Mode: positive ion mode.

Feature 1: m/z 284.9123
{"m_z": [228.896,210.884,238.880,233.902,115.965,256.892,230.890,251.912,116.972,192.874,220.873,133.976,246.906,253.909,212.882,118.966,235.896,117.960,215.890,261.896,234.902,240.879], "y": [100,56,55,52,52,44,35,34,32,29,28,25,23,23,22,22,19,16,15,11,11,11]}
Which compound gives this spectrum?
Likely inorganic or metal-containing ion. (p = 0.80). Observed at 616 s.

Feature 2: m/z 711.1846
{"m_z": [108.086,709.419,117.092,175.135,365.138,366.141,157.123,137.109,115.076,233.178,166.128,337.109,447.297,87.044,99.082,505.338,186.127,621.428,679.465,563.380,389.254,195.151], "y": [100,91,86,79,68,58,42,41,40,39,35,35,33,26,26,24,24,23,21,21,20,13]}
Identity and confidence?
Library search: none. No confident formula. Low-mass fragments fit 137.109 C8H13N2+, 87.044 C4H7O2+. Observed at 560 s.

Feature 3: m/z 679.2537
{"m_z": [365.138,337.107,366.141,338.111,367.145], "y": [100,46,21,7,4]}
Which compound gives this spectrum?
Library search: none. Ranked ion formulas (unconfirmed): C40H39O10+, score 0.16. Observed at 615 s.

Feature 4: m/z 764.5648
{"m_z": [117.092,175.134,108.087,157.122,87.044,137.108,115.075,233.178,99.081,337.107,166.129,291.221,97.063,159.140,176.136,309.230,195.154,251.180,118.093,215.164,365.138,79.067], "y": [100,71,60,44,35,34,32,29,27,16,14,13,9,9,9,8,7,6,6,5,5,5], "assignment": ["C6H13O2+","","","C9H17O2+","C4H7O2+","","C6H11O2+","","C6H11O+","","","","C6H9O+","","","","","C19H23+","","C12H23O3+","",""]}
Which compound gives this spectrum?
A weak lead: PC O-36:6, C44H78NO7P, [M+H]+. This scan alone may not settle the call. (p = 0.66). Observed at 578 s.

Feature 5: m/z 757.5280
{"m_z": [757.527,505.339,447.296,117.092,563.379,389.253,621.423,445.232,175.134,679.463,186.126,215.146,233.178,157.105,737.511,337.111,331.210,506.337,184.077,157.123,390.252,680.468], "y": [100,4,4,3,3,3,3,2,2,2,2,2,2,2,2,1,1,1,1,1,1,1], "assignment": ["precursor","","","C6H13O2+","","","","","","","","","","","","","","","C12H10NO+","C9H17O2+","",""]}
Which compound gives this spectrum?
Best ion formula, uncertain: C42H75N2NaO6P+. Another ion of the same compound would help confirm this. (p = 0.87). Observed at 564 s.

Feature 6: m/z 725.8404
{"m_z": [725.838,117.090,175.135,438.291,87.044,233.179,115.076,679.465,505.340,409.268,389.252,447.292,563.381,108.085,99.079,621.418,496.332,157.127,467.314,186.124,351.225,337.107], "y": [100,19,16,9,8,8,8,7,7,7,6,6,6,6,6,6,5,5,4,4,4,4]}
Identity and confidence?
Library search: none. No confident formula. Low-mass fragments fit 87.044 C4H7O2+. Observed at 594 s.

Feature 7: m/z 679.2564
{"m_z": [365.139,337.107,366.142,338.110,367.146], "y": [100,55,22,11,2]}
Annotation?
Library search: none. Ranked ion formulas (unconfirmed): C33H43O15+, score 0.29; C31H44NaO15+, score 0.08. Observed at 582 s.

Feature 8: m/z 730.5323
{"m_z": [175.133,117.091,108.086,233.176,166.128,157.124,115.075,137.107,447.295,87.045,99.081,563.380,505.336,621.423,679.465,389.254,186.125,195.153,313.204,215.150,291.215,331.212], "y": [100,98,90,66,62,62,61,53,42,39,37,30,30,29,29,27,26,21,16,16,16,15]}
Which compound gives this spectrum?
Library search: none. No confident formula. Low-mass fragments fit 157.124 C9H17O2+, 137.107 C8H13N2+, 87.045 C4H7O2+. Observed at 609 s.

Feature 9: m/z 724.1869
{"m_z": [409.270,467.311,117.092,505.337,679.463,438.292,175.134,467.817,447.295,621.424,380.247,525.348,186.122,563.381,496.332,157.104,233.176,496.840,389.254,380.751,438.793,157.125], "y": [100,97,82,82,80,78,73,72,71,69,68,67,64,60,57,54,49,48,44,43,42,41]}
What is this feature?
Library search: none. No confident formula. Low-mass fragments fit 117.092 C6H13O2+. Observed at 584 s.

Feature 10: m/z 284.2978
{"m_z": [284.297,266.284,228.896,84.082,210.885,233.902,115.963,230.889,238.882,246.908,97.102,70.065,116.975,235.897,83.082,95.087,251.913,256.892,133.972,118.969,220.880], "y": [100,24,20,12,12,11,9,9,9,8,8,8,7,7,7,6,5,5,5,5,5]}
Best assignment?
Ion C18H38NO+, likely [M+H]+ of C18H37NO; structure open. Observed at 557 s.

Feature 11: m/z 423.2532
{"m_z": [180.990,152.996,162.980,199.002,134.986,421.236], "y": [100,40,33,10,8,5], "assignment": ["C4H6O6P+","","C4H4O5P+","","",""]}
Identity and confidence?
Ion C20H40O7P+, likely [M+H]+ of C20H39O7P; structure open. This scan alone may not settle the call. (p = 0.83). Observed at 626 s.
Possible structures for C20H39O7P [M+H]+ (probability): dibutyl 2-dibutoxyphosphorylbutanedioate, CCCCOC(=O)CC(C(=O)OCCCC)P(=O)(OCCCC)OCCCC, p=30%; (1,4-dioctoxy-1,4-dioxobutan-2-yl)phosphonic acid, CCCCCCCCOC(=O)CC(C(=O)OCCCCCCCC)P(=O)(O)O, p=11%; not listed, p=59%

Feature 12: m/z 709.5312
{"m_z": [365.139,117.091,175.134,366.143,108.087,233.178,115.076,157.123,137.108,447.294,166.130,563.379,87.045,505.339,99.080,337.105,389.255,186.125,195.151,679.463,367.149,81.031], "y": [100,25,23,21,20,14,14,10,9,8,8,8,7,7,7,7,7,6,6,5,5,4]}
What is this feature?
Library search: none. No confident formula. Low-mass fragments fit 137.108 C8H13N2+, 87.045 C4H7O2+. Observed at 571 s.

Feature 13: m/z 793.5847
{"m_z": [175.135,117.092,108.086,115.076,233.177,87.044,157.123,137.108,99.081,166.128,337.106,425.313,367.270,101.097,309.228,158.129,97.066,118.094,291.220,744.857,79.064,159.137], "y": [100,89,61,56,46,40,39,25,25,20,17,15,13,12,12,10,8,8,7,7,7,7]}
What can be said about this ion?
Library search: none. No confident formula. Low-mass fragments fit 137.108 C8H13N2+, 87.044 C4H7O2+. Observed at 592 s.

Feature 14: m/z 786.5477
{"m_z": [786.547,447.297,505.338,389.254,563.381,621.424,117.091,679.464,175.134,186.127,737.508,157.104,313.202,115.075,622.422,233.176,680.468,244.168,331.211,506.341,564.384,157.124], "y": [100,4,4,3,3,3,3,3,2,2,2,2,1,1,1,1,1,1,1,1,1,1], "assignment": ["precursor","","","","","","C6H13O2+","","C9H19O3+","","","","","C6H11O2+","","","","","","","",""]}
Which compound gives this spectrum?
A weak lead: PC O-36:6, C44H78NO7P, [M+Na]+. Another ion of the same compound would help confirm this. (p = 0.66). Observed at 580 s.

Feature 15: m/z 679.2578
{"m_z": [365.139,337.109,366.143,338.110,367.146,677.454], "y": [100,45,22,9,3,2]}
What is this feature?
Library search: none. Ranked ion formulas (unconfirmed): C33H43O15+, score 0.29; C31H44NaO15+, score 0.09. Observed at 549 s.

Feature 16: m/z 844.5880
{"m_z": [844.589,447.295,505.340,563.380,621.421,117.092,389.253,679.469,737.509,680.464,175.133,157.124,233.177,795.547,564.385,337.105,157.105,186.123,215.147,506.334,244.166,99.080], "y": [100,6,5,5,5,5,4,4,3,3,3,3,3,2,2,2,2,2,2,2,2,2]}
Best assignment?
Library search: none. No confident formula. Low-mass fragments fit 157.124 C9H17O2+. Observed at 602 s.

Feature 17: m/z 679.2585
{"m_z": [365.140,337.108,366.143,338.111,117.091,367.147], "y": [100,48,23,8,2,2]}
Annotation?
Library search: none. Ranked ion formulas (unconfirmed): C33H43O15+, score 0.45; C31H44NaO15+, score 0.16. Observed at 541 s.

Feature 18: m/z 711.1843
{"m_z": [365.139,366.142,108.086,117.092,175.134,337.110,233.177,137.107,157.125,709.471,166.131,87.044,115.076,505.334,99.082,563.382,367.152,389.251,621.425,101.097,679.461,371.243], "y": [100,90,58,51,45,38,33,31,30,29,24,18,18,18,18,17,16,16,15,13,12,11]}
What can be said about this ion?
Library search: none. No confident formula. Low-mass fragments fit 101.097 C6H13O+, 87.044 C4H7O2+. Observed at 545 s.

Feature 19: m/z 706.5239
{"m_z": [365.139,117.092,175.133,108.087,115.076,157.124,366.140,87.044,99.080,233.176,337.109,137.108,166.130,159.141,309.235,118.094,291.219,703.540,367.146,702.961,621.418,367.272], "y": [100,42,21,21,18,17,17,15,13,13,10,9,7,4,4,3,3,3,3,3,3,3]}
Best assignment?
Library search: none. No confident formula. Low-mass fragments fit 157.124 C9H17O2+, 137.108 C8H13N2+, 87.044 C4H7O2+. Observed at 557 s.

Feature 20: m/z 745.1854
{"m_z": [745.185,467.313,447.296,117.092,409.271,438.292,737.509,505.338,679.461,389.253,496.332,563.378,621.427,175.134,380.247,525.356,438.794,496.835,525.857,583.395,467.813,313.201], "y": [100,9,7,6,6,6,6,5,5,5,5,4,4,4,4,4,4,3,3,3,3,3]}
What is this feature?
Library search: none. No confident formula. Observed at 603 s.

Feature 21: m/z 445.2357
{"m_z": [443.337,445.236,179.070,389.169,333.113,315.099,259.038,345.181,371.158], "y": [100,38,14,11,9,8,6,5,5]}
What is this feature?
Best ion formula, uncertain: C20H39NaO7P+. Much of the strong signal is not assigned to this ion. Observed at 597 s.

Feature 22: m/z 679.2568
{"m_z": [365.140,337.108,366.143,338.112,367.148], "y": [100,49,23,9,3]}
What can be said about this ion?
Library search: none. Ranked ion formulas (unconfirmed): C33H43O15+, score 0.34; C31H44NaO15+, score 0.10. Observed at 551 s.

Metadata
Organism or sample type: Homo sapiens
Mass spectrometer: maXis
Preparation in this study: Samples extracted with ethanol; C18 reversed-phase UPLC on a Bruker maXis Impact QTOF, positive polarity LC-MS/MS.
Clinical group: healthy late preterm infant
Material: oral cavity swab
Method: C18 RP-UPLC maXis Impact positive mode
MassIVE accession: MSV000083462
